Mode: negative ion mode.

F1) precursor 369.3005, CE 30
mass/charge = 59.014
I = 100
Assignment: C22H41O4-; most likely C22H42O4 as [M-H]-. No structure assigned. (p = 0.70). Elutes at 3.7 min.
Peaks: 59.014 C2H3O2-

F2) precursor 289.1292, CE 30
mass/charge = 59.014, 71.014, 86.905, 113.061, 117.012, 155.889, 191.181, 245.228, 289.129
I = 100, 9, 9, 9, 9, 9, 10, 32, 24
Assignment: The ion is C13H21O7-. This scan alone may not settle the call. (p = 0.93) The spectrum may be mixed. Elutes at 3.7 min.
Peaks: 59.014 C2H3O2-; 71.014 C3H3O2-; 113.061 C6H9O2- loss of C7H12O5; 289.129 C13H21O7- precursor

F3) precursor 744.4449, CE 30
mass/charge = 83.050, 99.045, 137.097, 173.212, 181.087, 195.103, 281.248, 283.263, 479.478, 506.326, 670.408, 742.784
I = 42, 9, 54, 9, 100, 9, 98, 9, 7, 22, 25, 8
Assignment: Ion formula probably C38H67NO11P-. (p = 0.79). Elutes at 3.7 min.
Peaks: 83.050 C5H7O-; 99.045 C5H7O2-; 137.097 C9H13O-; 181.087 C10H13O3-; 195.103 C11H15O3-; 281.248 C18H33O2-; 283.263 C18H35O2-; 506.326 C25H49NO7P-; 670.408 C35H61NO9P- loss of C3H6O2

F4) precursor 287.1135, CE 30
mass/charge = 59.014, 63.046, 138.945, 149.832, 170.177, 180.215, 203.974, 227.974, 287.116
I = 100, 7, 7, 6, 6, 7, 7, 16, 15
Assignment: Ion formula probably C13H19O7-. This scan alone may not settle the call. (p = 0.90). Elutes at 3.7 min.
Peaks: 59.014 C2H3O2-; 287.116 C13H19O7- precursor

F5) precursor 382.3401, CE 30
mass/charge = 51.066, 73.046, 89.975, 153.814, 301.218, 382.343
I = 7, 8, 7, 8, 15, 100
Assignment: Ion formula probably C24H45O3-. What was isolated is the M+1 isotope of that ion. Elutes at 3.7 min.

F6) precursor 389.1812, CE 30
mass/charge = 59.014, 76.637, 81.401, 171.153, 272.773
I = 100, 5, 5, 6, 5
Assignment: Ion formula probably C18H29O9-. (p = 0.90) The spectrum may be mixed. Elutes at 3.7 min.
Peaks: 59.014 C2H3O2-

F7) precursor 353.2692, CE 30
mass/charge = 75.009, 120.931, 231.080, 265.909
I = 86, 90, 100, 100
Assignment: Ion formula probably C21H37O4-. The spectrum may be mixed. Elutes at 3.7 min.

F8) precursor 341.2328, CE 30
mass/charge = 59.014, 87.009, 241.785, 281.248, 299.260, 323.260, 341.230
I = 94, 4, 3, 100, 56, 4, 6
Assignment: Ion formula probably C19H33O5-. This scan alone may not settle the call. (p = 0.90) The spectrum may be mixed. Elutes at 3.7 min.
Peaks: 59.014 C2H3O2-; 87.009 C3H3O3-; 341.230 C19H33O5- precursor

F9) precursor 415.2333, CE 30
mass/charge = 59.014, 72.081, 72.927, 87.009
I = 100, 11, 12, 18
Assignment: Ion formula probably C21H35O8-. (p = 0.53) The spectrum may be mixed. Elutes at 3.7 min.
Peaks: 59.014 C2H3O2-; 87.009 C3H3O3-

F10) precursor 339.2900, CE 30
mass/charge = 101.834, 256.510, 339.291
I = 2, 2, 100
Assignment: Ion formula probably C21H39O3-. This scan alone may not settle the call. Elutes at 3.7 min.

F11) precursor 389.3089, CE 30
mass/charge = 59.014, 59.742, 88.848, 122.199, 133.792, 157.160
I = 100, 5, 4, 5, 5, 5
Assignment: The ion is C21H42NO5-. What was isolated is the M+1 isotope of that ion. (p = 0.95) The spectrum may be mixed. Elutes at 3.7 min.

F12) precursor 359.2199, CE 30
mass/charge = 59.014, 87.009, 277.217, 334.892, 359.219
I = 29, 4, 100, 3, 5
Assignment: Ion formula probably C20H32NaO4-. Another ion of the same compound would help confirm this. (p = 0.71). Elutes at 3.7 min.
Peaks: 59.014 C2H3O2-; 277.217 C18H29O2- loss of C2H3NaO2; 359.219 C20H32NaO4- precursor

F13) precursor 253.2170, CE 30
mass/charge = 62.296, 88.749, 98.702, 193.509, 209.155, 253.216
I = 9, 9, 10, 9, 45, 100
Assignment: The ion is C16H29O2-. This scan alone may not settle the call. (p = 0.98). Elutes at 3.7 min.
Peaks: 209.155 C13H21O2- loss of C3H8; 253.216 C16H29O2- precursor

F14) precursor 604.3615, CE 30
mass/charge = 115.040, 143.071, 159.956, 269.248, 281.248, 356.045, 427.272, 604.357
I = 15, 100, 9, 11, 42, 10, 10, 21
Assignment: No confident formula. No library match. Elutes at 3.7 min.

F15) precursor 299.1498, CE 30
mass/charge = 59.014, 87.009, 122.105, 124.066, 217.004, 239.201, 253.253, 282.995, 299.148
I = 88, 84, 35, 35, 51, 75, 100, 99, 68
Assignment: Ion formula probably C15H23O6-. Another ion of the same compound would help confirm this. The spectrum may be mixed. Elutes at 3.7 min.

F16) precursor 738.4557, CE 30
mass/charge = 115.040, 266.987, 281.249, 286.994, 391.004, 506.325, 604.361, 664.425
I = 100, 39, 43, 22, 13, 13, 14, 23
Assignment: Ion formula probably C36H69NO12P-. Another ion of the same compound would help confirm this. (p = 0.67). Elutes at 3.7 min.
Peaks: 115.040 C5H7O3-; 281.249 C18H33O2-; 506.325 C25H49NO7P-; 604.361 C30H55NO9P- loss of C6H14O3

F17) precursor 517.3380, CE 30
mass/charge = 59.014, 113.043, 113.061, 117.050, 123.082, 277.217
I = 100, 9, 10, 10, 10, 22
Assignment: No confident formula. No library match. Elutes at 3.7 min.

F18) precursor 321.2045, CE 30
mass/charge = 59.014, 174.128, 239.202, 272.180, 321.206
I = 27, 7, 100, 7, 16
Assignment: C17H30NaO4-; most likely C16H30O2 as [M-H+HCOONa]-. No structure assigned. Another ion of the same compound would help confirm this. (p = 0.74). Elutes at 3.7 min.
Peaks: 59.014 C2H3O2-; 239.202 C15H27O2- loss of C2H3NaO2; 321.206 C17H30NaO4- precursor

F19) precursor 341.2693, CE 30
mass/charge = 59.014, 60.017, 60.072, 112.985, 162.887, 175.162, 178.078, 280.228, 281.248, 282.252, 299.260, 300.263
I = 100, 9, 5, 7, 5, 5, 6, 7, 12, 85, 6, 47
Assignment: The ion is C20H37O4-. Much of the strong signal is not assigned to this ion. Elutes at 3.8 min.

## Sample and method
Source: Caenorhabditis elegans
Instrument: Thermo Orbitrap ID-X Tribrid
This injection: medium: NGM plates with OP50, 51 mM NaCl; time: day 1 adult; genotype: wild type; material: whole worms (day 1 adults); method: negative mode lipidomics, C18; sample source: C.Elegans tissue
Project: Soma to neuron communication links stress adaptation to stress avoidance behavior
